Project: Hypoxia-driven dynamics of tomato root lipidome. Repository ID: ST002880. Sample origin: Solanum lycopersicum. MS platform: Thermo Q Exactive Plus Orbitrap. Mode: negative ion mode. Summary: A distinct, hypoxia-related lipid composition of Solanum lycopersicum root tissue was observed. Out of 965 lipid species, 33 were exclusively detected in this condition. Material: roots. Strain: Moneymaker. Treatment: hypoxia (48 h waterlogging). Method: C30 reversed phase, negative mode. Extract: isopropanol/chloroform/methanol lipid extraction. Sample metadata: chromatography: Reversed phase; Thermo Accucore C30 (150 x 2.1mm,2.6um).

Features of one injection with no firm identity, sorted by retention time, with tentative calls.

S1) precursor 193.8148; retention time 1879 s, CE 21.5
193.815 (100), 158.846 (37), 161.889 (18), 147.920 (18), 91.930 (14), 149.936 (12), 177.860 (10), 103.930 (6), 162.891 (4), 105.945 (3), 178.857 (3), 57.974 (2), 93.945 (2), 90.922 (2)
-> Reads as inorganic or metal-containing ion. Estimated probability 0.80. The spectrum may be mixed.

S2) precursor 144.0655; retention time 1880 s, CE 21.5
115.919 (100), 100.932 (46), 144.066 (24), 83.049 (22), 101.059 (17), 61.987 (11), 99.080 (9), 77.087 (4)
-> Reads as inorganic or metal-containing ion. Estimated probability 0.80.

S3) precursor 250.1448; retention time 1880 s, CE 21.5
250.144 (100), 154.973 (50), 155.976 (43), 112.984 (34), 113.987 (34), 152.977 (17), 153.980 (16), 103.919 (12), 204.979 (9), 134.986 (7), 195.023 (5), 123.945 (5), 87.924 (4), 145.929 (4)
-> Reads as inorganic or metal-containing ion. Estimated probability 0.80. The spectrum may be mixed.

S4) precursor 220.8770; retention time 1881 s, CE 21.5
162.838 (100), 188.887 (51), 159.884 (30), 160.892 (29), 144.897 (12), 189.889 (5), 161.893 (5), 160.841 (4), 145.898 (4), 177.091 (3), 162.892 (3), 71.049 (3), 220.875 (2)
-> Reads as inorganic or metal-containing ion. Estimated probability 0.80. The spectrum may be mixed.

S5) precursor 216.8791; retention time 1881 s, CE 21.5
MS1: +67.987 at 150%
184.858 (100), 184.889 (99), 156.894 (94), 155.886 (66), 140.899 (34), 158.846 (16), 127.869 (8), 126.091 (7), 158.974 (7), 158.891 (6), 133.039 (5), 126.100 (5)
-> Reads as inorganic or metal-containing ion. Estimated probability 0.80.

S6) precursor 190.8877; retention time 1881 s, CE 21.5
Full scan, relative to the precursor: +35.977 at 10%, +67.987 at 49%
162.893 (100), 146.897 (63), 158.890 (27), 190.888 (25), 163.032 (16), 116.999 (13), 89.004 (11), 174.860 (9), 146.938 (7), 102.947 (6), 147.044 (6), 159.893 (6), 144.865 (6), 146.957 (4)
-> Reads as inorganic or metal-containing ion. Estimated probability 0.80.

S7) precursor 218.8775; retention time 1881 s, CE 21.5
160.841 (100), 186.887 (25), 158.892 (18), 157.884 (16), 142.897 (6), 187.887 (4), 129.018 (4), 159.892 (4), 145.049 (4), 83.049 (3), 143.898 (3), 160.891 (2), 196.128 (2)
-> Reads as inorganic or metal-containing ion. Estimated probability 0.80. The spectrum may be mixed.

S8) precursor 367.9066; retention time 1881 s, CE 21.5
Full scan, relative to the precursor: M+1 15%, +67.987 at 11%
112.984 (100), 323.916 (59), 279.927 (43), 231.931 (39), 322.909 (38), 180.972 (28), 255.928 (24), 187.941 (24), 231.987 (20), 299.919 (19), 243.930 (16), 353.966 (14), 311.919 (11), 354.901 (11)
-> Reads as inorganic or metal-containing ion. Estimated probability 0.80.

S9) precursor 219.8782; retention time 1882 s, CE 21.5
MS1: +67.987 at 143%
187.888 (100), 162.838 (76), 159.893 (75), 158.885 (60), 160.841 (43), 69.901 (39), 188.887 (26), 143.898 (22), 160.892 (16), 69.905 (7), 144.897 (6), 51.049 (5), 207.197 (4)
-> Reads as inorganic or metal-containing ion. Estimated probability 0.80.

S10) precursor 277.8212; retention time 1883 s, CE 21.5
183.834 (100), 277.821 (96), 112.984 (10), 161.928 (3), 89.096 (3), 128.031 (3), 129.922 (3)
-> Reads as inorganic or metal-containing ion. A better scan would help confirm this. Estimated probability 0.78.

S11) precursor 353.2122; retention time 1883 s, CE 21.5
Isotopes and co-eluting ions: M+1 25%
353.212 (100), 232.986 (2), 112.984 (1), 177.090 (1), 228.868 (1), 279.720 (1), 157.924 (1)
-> Best ion formula, uncertain: C23H29O3-. A better scan would help confirm this.

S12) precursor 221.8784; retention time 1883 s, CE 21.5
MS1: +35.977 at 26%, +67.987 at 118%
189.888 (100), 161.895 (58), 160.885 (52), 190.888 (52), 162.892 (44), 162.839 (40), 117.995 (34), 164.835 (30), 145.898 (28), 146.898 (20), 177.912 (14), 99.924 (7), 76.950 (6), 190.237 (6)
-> Reads as inorganic or metal-containing ion. Estimated probability 0.80.

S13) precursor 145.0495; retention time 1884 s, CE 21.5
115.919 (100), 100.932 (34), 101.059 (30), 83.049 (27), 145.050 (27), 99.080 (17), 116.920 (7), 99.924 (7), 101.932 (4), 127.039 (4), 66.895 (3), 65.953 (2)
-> Reads as inorganic or metal-containing ion. A better scan would help confirm this. Estimated probability 0.78. The spectrum may be mixed.

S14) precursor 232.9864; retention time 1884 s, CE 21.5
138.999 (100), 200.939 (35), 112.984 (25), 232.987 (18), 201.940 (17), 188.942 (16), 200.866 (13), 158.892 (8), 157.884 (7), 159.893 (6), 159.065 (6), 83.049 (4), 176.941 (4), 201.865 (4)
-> Reads as inorganic or metal-containing ion. Estimated probability 0.80. The spectrum may be mixed.

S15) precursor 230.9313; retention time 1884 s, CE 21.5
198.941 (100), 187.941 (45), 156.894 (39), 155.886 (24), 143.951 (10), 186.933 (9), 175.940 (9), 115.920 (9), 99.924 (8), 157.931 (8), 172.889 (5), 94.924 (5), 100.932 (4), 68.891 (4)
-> Reads as inorganic or metal-containing ion. Estimated probability 0.80.

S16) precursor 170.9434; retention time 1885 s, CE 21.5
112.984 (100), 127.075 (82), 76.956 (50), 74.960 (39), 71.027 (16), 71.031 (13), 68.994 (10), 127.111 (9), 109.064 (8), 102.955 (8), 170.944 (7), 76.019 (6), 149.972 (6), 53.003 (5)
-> Reads as inorganic or metal-containing ion. Estimated probability 0.80. The spectrum may be mixed.

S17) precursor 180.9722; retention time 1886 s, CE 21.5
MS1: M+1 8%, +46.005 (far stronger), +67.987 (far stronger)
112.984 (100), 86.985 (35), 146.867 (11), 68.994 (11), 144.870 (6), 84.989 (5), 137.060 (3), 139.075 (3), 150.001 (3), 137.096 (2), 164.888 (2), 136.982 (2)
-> Reads as inorganic or metal-containing ion. Estimated probability 0.80.

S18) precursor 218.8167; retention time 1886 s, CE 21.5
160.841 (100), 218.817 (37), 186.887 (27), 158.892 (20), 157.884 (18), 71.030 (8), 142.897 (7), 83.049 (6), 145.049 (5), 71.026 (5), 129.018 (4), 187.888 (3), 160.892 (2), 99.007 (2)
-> Reads as inorganic or metal-containing ion. Estimated probability 0.80. The spectrum may be mixed.

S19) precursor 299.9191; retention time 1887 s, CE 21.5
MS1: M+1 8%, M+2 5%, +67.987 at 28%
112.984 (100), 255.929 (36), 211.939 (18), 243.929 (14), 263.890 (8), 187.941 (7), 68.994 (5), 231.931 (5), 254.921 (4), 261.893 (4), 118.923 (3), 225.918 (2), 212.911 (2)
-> Reads as inorganic or metal-containing ion. Estimated probability 0.80.

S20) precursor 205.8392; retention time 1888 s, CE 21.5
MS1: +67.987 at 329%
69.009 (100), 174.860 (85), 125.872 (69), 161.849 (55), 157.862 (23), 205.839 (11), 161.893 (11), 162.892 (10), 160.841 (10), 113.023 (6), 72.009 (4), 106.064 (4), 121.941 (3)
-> Reads as inorganic or metal-containing ion. Estimated probability 0.80.

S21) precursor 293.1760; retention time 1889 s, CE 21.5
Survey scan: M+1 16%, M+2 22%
236.105 (100, C13H16O4-•), 260.878 (89), 221.154 (65, C14H21O2- (loss of C3H4O2)), 293.177 (45, C17H25O4- (precursor)), 112.984 (13), 166.890 (13), 220.146 (10), 71.012 (7), 236.129 (4), 221.177 (3), 260.907 (2), 214.827 (2), 134.141 (2), 167.211 (2)
-> Likely formula C17H26O4 ([M-H]-, ion C17H25O4-). A better scan would help confirm this. Estimated probability 0.86.

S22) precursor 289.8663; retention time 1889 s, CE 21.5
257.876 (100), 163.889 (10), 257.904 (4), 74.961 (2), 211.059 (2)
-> Reads as inorganic or metal-containing ion. A better scan would help confirm this. Estimated probability 0.78.

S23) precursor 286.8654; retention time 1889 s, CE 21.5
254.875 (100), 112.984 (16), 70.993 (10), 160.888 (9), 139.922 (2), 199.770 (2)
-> Reads as inorganic or metal-containing ion. A better scan would help confirm this. Estimated probability 0.78.

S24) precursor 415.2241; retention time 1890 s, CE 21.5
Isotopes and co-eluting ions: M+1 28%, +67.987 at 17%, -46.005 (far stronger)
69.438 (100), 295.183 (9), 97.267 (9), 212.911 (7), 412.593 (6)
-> Best ion formula, uncertain: C23H31N2O5-. Some main peaks are unassigned, so the spectrum may be mixed.

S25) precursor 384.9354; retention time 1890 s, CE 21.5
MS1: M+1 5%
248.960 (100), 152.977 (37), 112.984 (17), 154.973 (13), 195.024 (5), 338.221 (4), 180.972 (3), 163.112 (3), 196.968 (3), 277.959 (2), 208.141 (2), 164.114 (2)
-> Reads as inorganic or metal-containing ion. Estimated probability 0.80.

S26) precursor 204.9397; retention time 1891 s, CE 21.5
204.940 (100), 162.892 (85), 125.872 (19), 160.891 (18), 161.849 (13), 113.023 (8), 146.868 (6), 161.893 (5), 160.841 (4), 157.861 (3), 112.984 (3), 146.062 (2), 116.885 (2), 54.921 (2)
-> Reads as inorganic or metal-containing ion. Estimated probability 0.80.

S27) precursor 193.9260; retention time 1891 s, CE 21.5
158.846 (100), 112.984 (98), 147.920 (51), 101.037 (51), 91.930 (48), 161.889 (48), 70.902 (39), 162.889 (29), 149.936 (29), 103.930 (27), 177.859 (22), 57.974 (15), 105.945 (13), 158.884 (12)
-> Reads as inorganic or metal-containing ion. Estimated probability 0.80. The spectrum may be mixed.

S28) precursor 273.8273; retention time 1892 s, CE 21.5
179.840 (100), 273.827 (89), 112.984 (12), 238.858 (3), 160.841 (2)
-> Reads as inorganic or metal-containing ion. A better scan would help confirm this. Estimated probability 0.78.

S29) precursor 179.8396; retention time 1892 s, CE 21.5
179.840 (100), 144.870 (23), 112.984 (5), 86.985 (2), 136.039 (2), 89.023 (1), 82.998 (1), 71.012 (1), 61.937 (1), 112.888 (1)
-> Reads as inorganic or metal-containing ion. Estimated probability 0.80.
